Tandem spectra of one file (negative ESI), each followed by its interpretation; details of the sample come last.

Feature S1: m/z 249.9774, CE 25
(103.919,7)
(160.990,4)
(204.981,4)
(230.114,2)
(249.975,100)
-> Reads as inorganic or metal-containing ion. This scan alone may not settle the call. RT 450 s.

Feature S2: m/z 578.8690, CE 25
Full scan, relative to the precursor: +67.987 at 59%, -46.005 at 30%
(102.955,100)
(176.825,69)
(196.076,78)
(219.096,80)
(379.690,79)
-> Reads as inorganic or metal-containing ion. RT 449 s.

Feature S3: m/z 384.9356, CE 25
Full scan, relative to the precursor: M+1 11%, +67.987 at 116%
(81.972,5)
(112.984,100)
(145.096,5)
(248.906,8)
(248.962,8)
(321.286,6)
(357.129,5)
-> Reads as inorganic or metal-containing ion. RT 450 s.

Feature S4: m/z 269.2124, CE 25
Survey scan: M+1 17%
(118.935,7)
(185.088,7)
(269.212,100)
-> Composition C16H29O3-; not identified further. This scan alone may not settle the call. RT 452 s.

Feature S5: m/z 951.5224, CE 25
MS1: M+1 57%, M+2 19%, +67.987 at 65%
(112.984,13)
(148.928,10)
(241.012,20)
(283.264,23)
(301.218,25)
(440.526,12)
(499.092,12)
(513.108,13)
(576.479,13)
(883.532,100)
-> Probably PI 38:5, C47H81O13P, as [M-H+HCOONa]-. This ion alone may not settle the call. RT 450 s.

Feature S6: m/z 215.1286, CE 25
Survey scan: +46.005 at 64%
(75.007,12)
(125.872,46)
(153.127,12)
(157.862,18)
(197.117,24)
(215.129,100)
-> Neutral losses: H2O to 197.117. C11H19O4-; most likely C11H20O4 as [M-H]-. No structure assigned. RT 450 s.

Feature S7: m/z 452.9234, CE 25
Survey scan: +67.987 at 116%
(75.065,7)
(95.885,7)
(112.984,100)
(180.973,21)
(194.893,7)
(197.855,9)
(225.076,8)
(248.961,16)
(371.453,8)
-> Reads as inorganic or metal-containing ion. RT 452 s.

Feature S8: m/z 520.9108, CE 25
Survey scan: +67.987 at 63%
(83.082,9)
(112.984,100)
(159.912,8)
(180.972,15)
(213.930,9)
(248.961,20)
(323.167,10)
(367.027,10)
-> Reads as inorganic or metal-containing ion. RT 452 s.

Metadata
Source: Homo sapiens
Mass spectrometer: Thermo Q Exactive Orbitrap
Run details: blank or medium control
Extract: methanol-chloroform lipid extraction
Material: renal cancer cells
Genotype: control shRNA (shNC)
Method: negative ion mode
Medium: DMEM with 10% fetal bovine serum
Strain: RCC4
Data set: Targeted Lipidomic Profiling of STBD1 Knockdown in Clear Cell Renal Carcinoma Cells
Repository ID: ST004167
